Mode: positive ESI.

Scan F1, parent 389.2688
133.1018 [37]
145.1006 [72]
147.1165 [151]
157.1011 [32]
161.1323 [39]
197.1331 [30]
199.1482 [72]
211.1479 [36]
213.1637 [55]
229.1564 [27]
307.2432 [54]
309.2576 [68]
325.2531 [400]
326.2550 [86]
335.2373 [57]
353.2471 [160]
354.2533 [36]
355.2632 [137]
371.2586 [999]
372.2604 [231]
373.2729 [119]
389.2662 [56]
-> The ion is C24H37O4+. This scan alone may not settle the call. RT = 307 s

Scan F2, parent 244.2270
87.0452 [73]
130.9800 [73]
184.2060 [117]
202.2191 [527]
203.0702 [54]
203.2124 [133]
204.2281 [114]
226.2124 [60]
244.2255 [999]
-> The ion is C14H30NO2+. This scan alone may not settle the call. RT = 317 s

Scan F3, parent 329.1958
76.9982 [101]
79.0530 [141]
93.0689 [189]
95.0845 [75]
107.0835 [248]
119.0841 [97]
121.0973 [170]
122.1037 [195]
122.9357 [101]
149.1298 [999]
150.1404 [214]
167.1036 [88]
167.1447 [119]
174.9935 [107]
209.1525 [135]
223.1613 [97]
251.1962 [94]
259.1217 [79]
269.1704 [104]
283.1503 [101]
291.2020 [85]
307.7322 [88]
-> Fragment formulas: 93.0689 C7H9+, 79.0530 C6H7+. Best ion formula, uncertain: C17H29O6+. Some main peaks are unassigned, so the spectrum may be mixed. RT = 313 s

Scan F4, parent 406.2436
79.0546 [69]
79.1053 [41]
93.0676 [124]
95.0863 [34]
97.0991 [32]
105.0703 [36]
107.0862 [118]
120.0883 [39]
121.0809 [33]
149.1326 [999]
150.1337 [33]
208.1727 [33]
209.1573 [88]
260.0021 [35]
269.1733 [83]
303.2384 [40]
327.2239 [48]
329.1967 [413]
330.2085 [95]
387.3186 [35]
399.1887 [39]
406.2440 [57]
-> Best ion formula, uncertain: C19H36NO8+. This scan alone may not settle the call. RT = 314 s

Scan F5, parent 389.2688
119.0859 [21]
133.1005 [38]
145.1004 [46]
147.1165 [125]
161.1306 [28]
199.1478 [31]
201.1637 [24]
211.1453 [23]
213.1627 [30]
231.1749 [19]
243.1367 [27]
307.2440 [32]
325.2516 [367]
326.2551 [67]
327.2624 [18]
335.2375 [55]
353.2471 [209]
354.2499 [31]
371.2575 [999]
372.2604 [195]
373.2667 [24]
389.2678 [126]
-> Fragment formulas: 371.2575 C24H35O3+, 325.2516 C23H33O+. Tentatively 3,12-Diketocholanic acid, CC(CCC(=O)O)C1CCC2C3CCC4CC(=O)CCC4(C)C3CC(=O)C12C or a related isomer (C24H36O4, [M+H]+). Class: Steroids and steroid derivatives. Estimated probability 0.51. RT = 310 s.
Chance of each structure for C24H36O4 [M+H]+: 3,12-Diketocholanic acid, CC(CCC(=O)O)C1CCC2C3CCC4CC(=O)CCC4(C)C3CC(=O)C12C 0.32 | 7,12-Dioxo-5beta-cholan-24-oic acid, CC(CCC(=O)O)C1CCC2C3C(=O)CC4CCCCC4(C)C3CC(=O)C12C 0.05 | not listed 0.63

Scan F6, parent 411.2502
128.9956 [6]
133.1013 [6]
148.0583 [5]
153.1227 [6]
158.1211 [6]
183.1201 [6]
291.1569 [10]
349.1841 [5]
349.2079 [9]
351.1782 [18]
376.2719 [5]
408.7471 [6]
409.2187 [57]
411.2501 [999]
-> Best ion formula, uncertain: C24H36NaO4+. This scan alone may not settle the call. RT = 310 s

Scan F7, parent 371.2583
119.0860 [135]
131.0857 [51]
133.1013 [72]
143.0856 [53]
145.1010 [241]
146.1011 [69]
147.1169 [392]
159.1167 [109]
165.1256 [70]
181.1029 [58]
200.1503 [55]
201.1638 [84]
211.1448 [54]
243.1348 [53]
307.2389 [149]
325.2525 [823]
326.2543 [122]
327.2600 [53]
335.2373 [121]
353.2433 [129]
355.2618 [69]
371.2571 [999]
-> The ion is C24H35O3+. This scan alone may not settle the call. RT = 307 s

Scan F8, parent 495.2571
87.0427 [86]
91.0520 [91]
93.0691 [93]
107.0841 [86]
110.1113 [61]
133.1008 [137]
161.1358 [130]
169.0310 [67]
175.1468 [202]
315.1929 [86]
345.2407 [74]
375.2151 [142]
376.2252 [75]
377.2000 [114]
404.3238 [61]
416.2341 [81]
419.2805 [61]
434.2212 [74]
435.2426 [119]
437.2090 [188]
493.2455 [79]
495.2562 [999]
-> Best ion formula, uncertain: C26H39O9+. This scan alone may not settle the call. RT = 320 s

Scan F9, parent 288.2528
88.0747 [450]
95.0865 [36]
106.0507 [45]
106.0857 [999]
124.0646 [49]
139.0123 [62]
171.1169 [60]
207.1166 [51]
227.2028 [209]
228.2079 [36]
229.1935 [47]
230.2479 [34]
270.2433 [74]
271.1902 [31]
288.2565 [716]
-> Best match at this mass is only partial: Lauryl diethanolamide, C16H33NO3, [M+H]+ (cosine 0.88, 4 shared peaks). Formula candidates: C16H34NO3+ (41% of fragment height). If right, neutral C16H33NO3, [M+H]+. By mass alone: 106.0857 C4H12NO2+, 88.0747 C4H10NO+. RT = 313 s

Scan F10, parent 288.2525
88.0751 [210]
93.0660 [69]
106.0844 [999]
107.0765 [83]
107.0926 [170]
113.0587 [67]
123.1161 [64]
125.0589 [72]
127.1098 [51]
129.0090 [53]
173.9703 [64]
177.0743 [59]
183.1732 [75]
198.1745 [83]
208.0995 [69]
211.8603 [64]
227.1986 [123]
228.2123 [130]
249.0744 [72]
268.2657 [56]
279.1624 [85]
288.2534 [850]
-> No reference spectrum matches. Formula: undetermined. By mass alone: 88.0751 C4H10NO+. RT = 315 s

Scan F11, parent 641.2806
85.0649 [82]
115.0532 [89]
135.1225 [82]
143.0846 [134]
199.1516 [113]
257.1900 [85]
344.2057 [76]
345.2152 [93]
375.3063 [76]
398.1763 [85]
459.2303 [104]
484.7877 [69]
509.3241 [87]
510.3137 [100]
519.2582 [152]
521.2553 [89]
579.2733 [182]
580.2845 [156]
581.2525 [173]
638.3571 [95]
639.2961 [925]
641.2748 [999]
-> Best ion formula, uncertain: C29H46NaO14+. This scan alone may not settle the call. RT = 317 s

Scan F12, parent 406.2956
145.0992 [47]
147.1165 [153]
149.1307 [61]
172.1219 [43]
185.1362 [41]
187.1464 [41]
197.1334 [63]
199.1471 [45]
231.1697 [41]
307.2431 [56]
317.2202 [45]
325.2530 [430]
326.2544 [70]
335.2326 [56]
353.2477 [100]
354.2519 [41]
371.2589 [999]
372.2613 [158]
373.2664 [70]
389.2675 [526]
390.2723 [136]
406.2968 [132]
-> The ion is C24H40NO4+. This scan alone may not settle the call. RT = 308 s

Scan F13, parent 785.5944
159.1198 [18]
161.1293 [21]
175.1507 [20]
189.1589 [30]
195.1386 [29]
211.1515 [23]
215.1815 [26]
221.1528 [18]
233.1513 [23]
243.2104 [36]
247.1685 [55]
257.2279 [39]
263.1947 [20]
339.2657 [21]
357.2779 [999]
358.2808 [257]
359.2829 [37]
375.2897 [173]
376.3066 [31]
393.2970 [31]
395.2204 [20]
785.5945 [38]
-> The ion is C48H81O8+. This scan alone may not settle the call. Estimated probability 0.97. RT = 318 s

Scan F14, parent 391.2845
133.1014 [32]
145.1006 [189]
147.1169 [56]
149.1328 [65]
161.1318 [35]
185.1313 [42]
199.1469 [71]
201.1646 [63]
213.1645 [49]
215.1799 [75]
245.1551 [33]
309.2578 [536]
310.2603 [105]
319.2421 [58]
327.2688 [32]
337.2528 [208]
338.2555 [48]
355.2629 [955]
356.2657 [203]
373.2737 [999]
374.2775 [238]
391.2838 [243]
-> The ion is C24H39O4+. This scan alone may not settle the call. RT = 306 s

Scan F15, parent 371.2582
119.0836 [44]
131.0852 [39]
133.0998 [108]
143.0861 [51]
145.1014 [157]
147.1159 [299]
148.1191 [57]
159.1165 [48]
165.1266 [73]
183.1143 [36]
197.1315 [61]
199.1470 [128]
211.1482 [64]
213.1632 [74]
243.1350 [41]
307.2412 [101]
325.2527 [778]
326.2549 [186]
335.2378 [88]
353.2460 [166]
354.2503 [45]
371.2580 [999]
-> The ion is C24H35O3+. This scan alone may not settle the call. RT = 308 s

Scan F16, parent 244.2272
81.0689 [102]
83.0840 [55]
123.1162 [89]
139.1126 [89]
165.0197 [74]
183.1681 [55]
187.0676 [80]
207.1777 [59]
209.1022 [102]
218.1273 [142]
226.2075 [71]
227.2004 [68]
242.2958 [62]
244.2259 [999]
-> Fragment formulas: 123.1162 C9H15+, 81.0689 C6H9+. Best ion formula, uncertain: C14H30NO2+. RT = 321 s

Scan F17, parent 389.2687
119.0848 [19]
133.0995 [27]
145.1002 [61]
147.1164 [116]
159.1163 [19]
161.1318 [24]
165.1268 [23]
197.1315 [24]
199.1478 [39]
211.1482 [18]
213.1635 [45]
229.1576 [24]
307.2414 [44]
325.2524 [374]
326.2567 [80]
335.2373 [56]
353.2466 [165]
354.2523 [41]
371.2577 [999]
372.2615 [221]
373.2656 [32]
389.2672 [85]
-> Peaks explained: 353.2466 C24H33O2+, 147.1164 C11H15+. The ion is C24H37O4+. RT = 308 s

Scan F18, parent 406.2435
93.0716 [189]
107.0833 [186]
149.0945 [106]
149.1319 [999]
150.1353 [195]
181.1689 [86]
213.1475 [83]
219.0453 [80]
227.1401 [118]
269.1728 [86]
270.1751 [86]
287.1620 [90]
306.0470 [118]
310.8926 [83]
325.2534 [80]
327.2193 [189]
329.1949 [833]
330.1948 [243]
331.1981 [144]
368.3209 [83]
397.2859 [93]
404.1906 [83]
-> Assigned ions: 329.1949 C17H29O6+, 149.1319 C11H17+, 149.0945 C10H13O+. Best ion formula, uncertain: C19H36NO8+. Estimated probability 0.60. RT = 317 s.
Chance of each structure for C19H32O8 [M+NH4]+: icariside B5, CC1=CC(=O)CC(C)(C)C1(O)CCC(C)OC1OC(CO)C(O)C(O)C1O 0.06 | Rehmaionoside C, CC(=O)C=CC1(O)C(C)(C)CCCC1(C)OC1OC(CO)C(O)C(O)C1O 0.04 | not listed 0.90

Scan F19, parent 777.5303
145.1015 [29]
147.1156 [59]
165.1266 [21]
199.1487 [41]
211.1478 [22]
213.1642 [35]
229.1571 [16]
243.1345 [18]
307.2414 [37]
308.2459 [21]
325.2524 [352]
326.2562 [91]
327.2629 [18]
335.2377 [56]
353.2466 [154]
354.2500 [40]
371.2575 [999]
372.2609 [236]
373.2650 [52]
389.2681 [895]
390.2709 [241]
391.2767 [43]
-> Best ion formula, uncertain: C48H73O8+. This scan alone may not settle the call. RT = 309 s

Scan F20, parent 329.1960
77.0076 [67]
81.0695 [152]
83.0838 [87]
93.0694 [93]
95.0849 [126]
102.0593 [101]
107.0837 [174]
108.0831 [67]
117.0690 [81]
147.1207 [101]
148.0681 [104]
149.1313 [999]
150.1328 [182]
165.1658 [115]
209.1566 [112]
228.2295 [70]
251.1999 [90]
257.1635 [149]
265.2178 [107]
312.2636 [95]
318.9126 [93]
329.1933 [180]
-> Likely formula C17H28O6 ([M+H]+, ion C17H29O6+). Class: Carboxylic acids and derivatives. This scan alone may not settle the call. Estimated probability 0.84. RT = 314 s

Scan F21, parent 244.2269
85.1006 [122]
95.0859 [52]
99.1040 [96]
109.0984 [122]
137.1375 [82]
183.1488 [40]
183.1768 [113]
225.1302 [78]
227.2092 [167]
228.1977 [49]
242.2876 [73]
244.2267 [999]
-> Fragments: 95.0859 C7H11+, 85.1006 C6H13+. Best ion formula, uncertain: C14H30NO2+. RT = 320 s

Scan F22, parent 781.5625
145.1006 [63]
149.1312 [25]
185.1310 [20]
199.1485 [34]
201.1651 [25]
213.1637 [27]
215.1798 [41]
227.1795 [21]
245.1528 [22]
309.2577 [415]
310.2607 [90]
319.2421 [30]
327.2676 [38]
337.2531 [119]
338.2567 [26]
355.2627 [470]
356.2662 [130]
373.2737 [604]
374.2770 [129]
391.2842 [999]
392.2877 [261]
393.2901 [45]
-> The ion is C48H77O8+. This scan alone may not settle the call. RT = 305 s

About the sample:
Source: Homo sapiens
Acquired on: maXis impact HD
Material: stool (fecal swab)
Method: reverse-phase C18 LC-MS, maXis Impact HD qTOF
Extract: 90% ethanol-water
Study: American Gut Phase 1 - Metabolomics
Keywords: human, stool, fecal, metabolome
Repository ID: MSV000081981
